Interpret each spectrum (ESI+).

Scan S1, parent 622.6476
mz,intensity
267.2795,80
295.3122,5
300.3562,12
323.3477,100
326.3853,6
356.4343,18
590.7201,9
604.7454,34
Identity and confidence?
Ion formula probably C41H84NO2+. A better scan would help confirm this. Much of the strong signal is not assigned to this ion. Retention 67.3 min.

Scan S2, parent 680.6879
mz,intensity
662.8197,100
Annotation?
Composition C44H90NO3+; not identified further. A better scan would help confirm this. Much of the strong signal is not assigned to this ion. Retention 67.5 min.

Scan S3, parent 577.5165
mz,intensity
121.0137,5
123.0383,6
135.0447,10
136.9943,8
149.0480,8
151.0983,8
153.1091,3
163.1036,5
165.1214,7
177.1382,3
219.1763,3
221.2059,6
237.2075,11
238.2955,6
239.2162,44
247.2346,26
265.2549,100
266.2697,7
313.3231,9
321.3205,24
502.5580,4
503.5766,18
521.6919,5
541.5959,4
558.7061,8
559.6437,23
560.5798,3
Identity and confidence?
Composition C37H69O4+; not identified further. A better scan would help confirm this. Retention 67.1 min.

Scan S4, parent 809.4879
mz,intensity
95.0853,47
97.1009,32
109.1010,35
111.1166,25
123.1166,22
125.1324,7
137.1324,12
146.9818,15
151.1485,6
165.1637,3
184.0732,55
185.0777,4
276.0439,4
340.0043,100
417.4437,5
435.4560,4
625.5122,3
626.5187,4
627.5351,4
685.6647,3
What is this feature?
Small ions: 151.1485 C11H19+, 137.1324 C10H17+, 125.1324 C9H17+, 123.1166 C9H15+, 111.1166 C8H15+, 109.1010 C8H13+, 97.1009 C7H13+, 95.0853 C7H11+. Formula: undetermined. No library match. Retention 67.3 min.

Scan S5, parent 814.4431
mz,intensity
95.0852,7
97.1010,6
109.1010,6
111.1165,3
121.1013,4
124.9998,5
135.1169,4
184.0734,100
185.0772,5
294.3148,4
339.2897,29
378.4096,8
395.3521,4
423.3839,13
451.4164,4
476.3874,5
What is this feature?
Small ions: 109.1010 C8H13+, 97.1010 C7H13+, 95.0852 C7H11+. Formula: undetermined. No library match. Retention 67.4 min.

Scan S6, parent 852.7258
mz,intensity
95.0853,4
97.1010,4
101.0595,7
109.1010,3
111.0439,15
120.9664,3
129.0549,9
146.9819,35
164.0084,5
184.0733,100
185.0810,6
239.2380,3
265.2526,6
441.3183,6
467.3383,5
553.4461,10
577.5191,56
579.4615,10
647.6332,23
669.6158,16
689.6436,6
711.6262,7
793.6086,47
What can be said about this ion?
Small ions: 129.0549 C6H9O3+, 111.0439 C6H7O2+. Formula: undetermined. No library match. Retention 67.0 min.

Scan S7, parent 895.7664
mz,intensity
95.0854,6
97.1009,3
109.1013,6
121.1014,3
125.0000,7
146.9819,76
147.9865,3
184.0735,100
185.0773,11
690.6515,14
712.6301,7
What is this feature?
Small ions: 109.1013 C8H13+, 95.0854 C7H11+. Formula: undetermined. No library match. Retention 68.2 min.

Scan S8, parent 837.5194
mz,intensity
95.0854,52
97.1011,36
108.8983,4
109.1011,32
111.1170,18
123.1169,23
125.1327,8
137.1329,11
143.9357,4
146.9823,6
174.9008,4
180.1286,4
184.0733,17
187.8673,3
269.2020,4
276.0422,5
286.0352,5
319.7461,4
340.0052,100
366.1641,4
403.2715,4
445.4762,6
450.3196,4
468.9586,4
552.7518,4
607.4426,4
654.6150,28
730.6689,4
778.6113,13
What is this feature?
Small ions: 137.1329 C10H17+, 125.1327 C9H17+, 123.1169 C9H15+, 111.1170 C8H15+, 109.1011 C8H13+, 97.1011 C7H13+, 95.0854 C7H11+. Formula: undetermined. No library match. Retention 68.6 min.

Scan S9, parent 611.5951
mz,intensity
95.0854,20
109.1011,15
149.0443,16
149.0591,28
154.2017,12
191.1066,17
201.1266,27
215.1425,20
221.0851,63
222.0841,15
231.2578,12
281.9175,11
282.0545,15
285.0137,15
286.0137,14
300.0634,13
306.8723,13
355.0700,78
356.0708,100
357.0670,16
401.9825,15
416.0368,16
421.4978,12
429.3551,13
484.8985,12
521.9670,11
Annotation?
Composition C39H79O4+; not identified further. A better scan would help confirm this. Retention 66.8 min.

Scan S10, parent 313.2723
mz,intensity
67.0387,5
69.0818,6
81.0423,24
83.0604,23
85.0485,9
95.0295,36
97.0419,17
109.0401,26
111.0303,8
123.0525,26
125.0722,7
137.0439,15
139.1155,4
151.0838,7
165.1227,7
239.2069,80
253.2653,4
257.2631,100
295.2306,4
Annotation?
Composition C19H37O3+; not identified further. A better scan would help confirm this. Much of the strong signal is not assigned to this ion. Retention 66.9 min.

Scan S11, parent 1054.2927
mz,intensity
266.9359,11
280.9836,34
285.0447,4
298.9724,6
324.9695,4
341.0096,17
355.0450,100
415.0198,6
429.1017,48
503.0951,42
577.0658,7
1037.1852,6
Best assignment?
Likely siloxane background ion. A better scan would help confirm this. Confidence 0.93. Retention 68.3 min.

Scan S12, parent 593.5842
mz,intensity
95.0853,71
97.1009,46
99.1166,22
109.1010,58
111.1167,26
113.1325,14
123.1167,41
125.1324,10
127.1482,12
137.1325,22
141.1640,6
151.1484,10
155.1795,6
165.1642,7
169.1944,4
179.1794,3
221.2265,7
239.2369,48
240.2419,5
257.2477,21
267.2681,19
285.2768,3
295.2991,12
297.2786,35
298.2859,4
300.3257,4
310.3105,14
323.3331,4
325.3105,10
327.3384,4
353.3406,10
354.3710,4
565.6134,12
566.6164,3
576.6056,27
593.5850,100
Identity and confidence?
Ion formula probably C39H77O3+. A better scan would help confirm this. Confidence 0.70. Retention 66.8 min.
Peaks:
593.5850 precursor
353.3406 C23H45O2+
325.3105 C21H41O2+
297.2786 C19H37O2+
295.2991 C20H39O+
267.2681 C18H35O+
257.2477 C16H33O2+
239.2369 C16H31O+
221.2265 C16H29+
179.1794 C13H23+
169.1944 C12H25+
165.1642 C12H21+
155.1795 C11H23+
151.1484 C11H19+
141.1640 C10H21+
137.1325 C10H17+
127.1482 C9H19+
125.1324 C9H17+
123.1167 C9H15+
113.1325 C8H17+
111.1167 C8H15+
109.1010 C8H13+
99.1166 C7H15+
97.1009 C7H13+
95.0853 C7H11+

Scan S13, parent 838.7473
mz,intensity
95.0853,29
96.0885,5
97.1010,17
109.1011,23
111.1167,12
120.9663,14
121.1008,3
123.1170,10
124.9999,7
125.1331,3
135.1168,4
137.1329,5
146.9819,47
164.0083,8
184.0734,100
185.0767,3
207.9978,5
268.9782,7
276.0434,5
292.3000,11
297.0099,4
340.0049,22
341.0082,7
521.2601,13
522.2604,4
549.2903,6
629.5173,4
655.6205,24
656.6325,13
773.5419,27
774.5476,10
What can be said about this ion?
Small ions: 123.1170 C9H15+, 111.1167 C8H15+, 109.1011 C8H13+, 97.1010 C7H13+, 95.0853 C7H11+. Formula: undetermined. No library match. Retention 68.6 min.

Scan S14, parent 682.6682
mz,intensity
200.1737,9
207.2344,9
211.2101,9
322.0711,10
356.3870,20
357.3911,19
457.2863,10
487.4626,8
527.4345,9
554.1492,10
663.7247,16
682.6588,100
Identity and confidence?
Ion formula probably C43H88NO4+. Retention 68.1 min.

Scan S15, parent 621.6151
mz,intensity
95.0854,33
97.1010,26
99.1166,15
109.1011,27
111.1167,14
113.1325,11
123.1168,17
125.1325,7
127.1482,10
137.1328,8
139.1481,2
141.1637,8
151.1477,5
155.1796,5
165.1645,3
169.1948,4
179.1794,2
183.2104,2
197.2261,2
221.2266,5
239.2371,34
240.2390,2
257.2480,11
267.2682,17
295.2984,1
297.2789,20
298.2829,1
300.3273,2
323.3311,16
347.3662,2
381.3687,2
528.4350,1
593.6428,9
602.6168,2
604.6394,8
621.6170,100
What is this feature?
Formula candidates: C41H81O3+ 0.80. The first would be C41H80O3 as [M+H]+. Under C41H81O3+: fragments: 347.3662 C25H47+, 323.3311 C22H43O+, 297.2789 C19H37O2+, 295.2984 C20H39O+, 267.2682 C18H35O+, 257.2480 C16H33O2+, 239.2371 C16H31O+, 221.2266 C16H29+, 197.2261 C14H29+, 183.2104 C13H27+, 179.1794 C13H23+, 169.1948 C12H25+, 165.1645 C12H21+, 155.1796 C11H23+, 151.1477 C11H19+, 141.1637 C10H21+, 139.1481 C10H19+, 137.1328 C10H17+, 127.1482 C9H19+, 125.1325 C9H17+, 123.1168 C9H15+, 113.1325 C8H17+, 111.1167 C8H15+, 109.1011 C8H13+, 99.1166 C7H15+, 97.1010 C7H13+, 95.0854 C7H11+. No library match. Retention 68.2 min.

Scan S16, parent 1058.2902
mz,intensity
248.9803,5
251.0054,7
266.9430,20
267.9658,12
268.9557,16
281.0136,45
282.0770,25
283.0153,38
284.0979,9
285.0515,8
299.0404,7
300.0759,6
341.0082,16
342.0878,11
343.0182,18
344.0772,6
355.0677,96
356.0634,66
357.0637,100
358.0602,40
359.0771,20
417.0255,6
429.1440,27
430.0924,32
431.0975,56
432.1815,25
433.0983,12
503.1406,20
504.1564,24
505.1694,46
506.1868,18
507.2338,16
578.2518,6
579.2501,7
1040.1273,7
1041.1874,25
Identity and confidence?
Likely siloxane background ion. A better scan would help confirm this. Confidence 0.93. Retention 68.3 min.

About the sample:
Organism or sample type: Homo sapiens
Instrument: LTQ Orbitrap Velos
Sample: material: Calu-3 2B4 cells; treatment: icMERS-CoV infection; time: 0 hours; method: lipidomics, positive mode
Project: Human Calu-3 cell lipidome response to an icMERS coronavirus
